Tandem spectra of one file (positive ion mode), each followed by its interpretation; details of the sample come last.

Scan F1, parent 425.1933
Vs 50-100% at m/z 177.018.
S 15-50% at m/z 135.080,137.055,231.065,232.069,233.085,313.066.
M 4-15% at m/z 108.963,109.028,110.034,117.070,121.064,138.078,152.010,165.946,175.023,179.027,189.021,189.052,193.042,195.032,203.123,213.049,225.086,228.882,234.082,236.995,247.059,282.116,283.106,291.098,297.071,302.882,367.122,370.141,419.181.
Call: C25H29O6+; most likely C25H28O6 as [M+H]+. No structure assigned. Elutes at 5.9 min.
Peaks: 367.122 = C21H19O6+ loss of C4H10; 247.059 = C13H11O5+; 231.065 = C13H11O4+; 177.018 = C9H5O4+; 175.023 = C6H7O6+; 135.080 = C9H11O+; 121.064 = C8H9O+; 117.070 = C9H9+; 109.028 = C6H5O2+
Candidates for C25H28O6 [M+H]+, with the chance of each: 20% Kushenol E, CC(C)=CCc1c(O)c(CC=C(C)C)c2c(c1O)C(=O)CC(c1ccc(O)cc1O)O2; 9% Monotesone B, CC(C)=CCc1c(O)c(CC=C(C)C)c2c(c1O)C(=O)CC(c1cc(O)cc(O)c1)O2; 4% 6,8-Diprenyleriodictyol, CC(C)=CCc1c(O)c(CC=C(C)C)c2c(c1O)C(=O)CC(c1ccc(O)c(O)c1)O2; 3% CC(C)=CCc1c(O)c2c(c3c1OC(C(C)(C)O)C3)OC(c1ccc(O)cc1)CC2=O; 3% CC(C)=CCc1c(O)c(CC=C(C)CO)c(O)c2c1OC(c1ccc(O)cc1)CC2=O (in silico); 61% not listed

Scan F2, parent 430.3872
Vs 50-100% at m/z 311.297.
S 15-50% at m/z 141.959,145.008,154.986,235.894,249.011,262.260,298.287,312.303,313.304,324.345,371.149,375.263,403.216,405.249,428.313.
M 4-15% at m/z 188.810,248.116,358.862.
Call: Best ion formula, uncertain: C25H52NO4+. Much of the strong signal is not assigned to this ion. Elutes at 6.3 min.

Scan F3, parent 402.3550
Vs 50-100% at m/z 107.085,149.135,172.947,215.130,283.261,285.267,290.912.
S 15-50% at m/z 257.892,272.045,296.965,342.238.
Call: Best ion formula, uncertain: C23H48NO4+. A better scan would help confirm this. Elutes at 5.9 min.

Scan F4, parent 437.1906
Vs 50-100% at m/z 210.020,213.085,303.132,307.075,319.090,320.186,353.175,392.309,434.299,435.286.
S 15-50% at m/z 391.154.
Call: Best ion formula, uncertain: C24H30NaO6+. Another ion of the same compound would help confirm this. Much of the strong signal is not assigned to this ion. Elutes at 5.7 min.

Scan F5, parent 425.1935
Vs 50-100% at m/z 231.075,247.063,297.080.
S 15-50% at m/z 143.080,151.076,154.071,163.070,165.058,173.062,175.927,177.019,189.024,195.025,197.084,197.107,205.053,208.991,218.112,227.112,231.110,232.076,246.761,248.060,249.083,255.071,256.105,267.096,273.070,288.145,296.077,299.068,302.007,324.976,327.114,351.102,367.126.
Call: Best ion formula, uncertain: C25H29O6+. A better scan would help confirm this. Much of the strong signal is not assigned to this ion. Elutes at 5.7 min.

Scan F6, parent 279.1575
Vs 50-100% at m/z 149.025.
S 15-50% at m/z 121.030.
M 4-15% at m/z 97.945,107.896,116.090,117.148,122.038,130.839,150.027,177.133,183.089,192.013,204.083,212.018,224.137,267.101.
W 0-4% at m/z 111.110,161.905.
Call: C16H23O4+; most likely C16H22O4 as [M+H]+. No structure assigned. Likely class: Benzene and substituted derivatives. Elutes at 6.3 min.
Peaks: 149.025 = C8H5O3+; 121.030 = C7H5O2+
Candidates for C16H22O4 [M+H]+, with the chance of each: 29% Dibutyl phthalate, CCCCOC(=O)c1ccccc1C(=O)OCCCC; 4% Diisobutyl phthalate, CC(C)COC(=O)c1ccccc1C(=O)OCC(C)C; 67% not listed

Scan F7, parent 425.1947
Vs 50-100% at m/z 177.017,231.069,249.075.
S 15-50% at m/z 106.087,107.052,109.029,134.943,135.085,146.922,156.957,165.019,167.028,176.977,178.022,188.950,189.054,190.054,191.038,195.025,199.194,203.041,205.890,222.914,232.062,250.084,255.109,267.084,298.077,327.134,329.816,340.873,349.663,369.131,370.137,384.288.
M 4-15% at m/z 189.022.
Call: Best ion formula, uncertain: C25H29O6+. Much of the strong signal is not assigned to this ion. Elutes at 5.8 min.

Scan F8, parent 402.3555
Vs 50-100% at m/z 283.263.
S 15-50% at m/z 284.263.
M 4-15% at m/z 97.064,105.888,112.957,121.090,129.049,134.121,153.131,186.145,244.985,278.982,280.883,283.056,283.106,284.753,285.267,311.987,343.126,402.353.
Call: Best ion formula, uncertain: C23H48NO4+. A better scan would help confirm this. Elutes at 5.8 min.
Peaks: 283.263 = C18H35O2+; 97.064 = C6H9O+

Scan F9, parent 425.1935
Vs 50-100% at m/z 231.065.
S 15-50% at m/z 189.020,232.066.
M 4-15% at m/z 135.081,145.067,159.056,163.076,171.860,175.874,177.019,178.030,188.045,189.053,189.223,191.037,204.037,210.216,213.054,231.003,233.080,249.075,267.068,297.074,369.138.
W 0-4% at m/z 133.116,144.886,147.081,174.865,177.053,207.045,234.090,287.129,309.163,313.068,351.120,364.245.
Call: C25H29O6+; most likely C25H28O6 as [M+H]+. No structure assigned. A better scan would help confirm this. Elutes at 6.0 min.
Peaks: 369.138 = C21H21O6+ loss of C4H8; 297.074 = C17H13O5+; 267.068 = C16H11O4+; 249.075 = C13H13O5+; 233.080 = C13H13O4+; 231.065 = C13H11O4+; 213.054 = C13H9O3+; 189.053 = C11H9O3+; 177.019 = C9H5O4+; 163.076 = C10H11O2+; 145.067 = C10H9O+; 135.081 = C9H11O+
Candidates for C25H28O6 [M+H]+, with the chance of each: 14% Kushenol E, CC(C)=CCc1c(O)c(CC=C(C)C)c2c(c1O)C(=O)CC(c1ccc(O)cc1O)O2; 6% Monotesone B, CC(C)=CCc1c(O)c(CC=C(C)C)c2c(c1O)C(=O)CC(c1cc(O)cc(O)c1)O2; 3% 6,8-Diprenyleriodictyol, CC(C)=CCc1c(O)c(CC=C(C)C)c2c(c1O)C(=O)CC(c1ccc(O)c(O)c1)O2; 77% not listed

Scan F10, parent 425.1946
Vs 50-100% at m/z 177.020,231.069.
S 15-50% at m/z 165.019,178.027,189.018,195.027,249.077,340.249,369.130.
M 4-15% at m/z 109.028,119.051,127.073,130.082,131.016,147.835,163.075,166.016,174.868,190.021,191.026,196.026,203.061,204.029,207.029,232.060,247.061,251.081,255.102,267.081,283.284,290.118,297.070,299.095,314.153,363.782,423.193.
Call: C25H29O6+; most likely C25H28O6 as [M+H]+. No structure assigned. Elutes at 5.9 min.
Peaks: 299.095 = C17H15O5+; 255.102 = C16H15O3+; 249.077 = C13H13O5+; 247.061 = C13H11O5+; 231.069 = C13H11O4+; 207.029 = C10H7O5+; 195.027 = C9H7O5+; 177.020 = C9H5O4+; 165.019 = C8H5O4+; 163.075 = C10H11O2+; 119.051 = C8H7O+; 109.028 = C6H5O2+

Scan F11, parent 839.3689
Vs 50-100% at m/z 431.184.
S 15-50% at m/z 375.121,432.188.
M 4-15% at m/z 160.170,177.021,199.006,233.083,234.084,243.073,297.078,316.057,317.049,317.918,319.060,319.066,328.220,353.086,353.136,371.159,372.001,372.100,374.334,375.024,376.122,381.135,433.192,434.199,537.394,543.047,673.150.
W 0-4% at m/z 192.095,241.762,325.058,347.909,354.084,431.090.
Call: [2M+Na]+ of C25H28O5; a weak lead is 6,8-Diprenylnaringenin, CC(C)=CCc1c(O)c(CC=C(C)C)c2c(c1O)C(=O)CC(c1ccc(O)cc1)O2 or something close to it. Another ion of the same compound would help confirm this. Elutes at 6.2 min.
Peaks: 371.159 = C23H24NaO3+; 243.073 = C7H15O9+; 233.083 = C13H13O4+

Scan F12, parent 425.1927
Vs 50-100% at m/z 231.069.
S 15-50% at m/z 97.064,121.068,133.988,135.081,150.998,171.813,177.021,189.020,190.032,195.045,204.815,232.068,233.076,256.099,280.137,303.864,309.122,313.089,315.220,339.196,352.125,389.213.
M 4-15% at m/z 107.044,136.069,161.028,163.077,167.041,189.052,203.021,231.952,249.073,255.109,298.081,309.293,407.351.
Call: Best ion formula, uncertain: C25H29O6+. A better scan would help confirm this. Much of the strong signal is not assigned to this ion. Elutes at 6.0 min.

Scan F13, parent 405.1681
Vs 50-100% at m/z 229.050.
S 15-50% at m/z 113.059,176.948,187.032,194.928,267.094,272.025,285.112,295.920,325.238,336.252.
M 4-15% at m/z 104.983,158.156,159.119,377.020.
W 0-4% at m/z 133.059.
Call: [M+H]+ of C25H24O5; a weak lead is osajin, CC(C)=CCc1c2c(c3occ(-c4ccc(O)cc4)c(=O)c3c1O)C=CC(C)(C)O2 or something close to it. A better scan would help confirm this. Elutes at 5.7 min.
Peaks: 285.112 = C17H17O4+; 229.050 = C13H9O4+; 159.119 = C12H15+; 113.059 = C6H9O2+; 104.983 = C2HO5+
Candidates for C25H24O5 [M+H]+, with the chance of each: 16% osajin, CC(C)=CCc1c2c(c3occ(-c4ccc(O)cc4)c(=O)c3c1O)C=CC(C)(C)O2; 3% Warangalone, CC(C)=CCc1c2c(c(O)c3c(=O)c(-c4ccc(O)cc4)coc13)C=CC(C)(C)O2; 81% not listed

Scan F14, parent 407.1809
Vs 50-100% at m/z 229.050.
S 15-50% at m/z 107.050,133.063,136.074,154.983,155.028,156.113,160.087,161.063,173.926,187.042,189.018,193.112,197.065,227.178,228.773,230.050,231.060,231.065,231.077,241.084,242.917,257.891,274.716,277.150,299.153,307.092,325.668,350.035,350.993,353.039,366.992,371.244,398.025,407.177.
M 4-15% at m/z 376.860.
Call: Best ion formula, uncertain: C25H27O5+. Another ion of the same compound would help confirm this. Much of the strong signal is not assigned to this ion. Elutes at 5.9 min.

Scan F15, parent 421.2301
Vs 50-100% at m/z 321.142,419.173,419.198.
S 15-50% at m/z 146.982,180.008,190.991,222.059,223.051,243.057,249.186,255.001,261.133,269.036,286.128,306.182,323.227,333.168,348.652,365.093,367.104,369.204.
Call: The ion is C18H39NaO7P+. A better scan would help confirm this. Elutes at 6.1 min.

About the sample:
Mass spectrometer: maXis
Preparation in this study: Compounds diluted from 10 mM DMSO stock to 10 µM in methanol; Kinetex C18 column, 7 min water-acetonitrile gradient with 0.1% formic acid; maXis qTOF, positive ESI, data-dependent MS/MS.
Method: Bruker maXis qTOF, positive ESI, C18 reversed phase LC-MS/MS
Run type: standard
Material: natural product library compound MLS000876964
Project: NIH Natural Products Library
Repository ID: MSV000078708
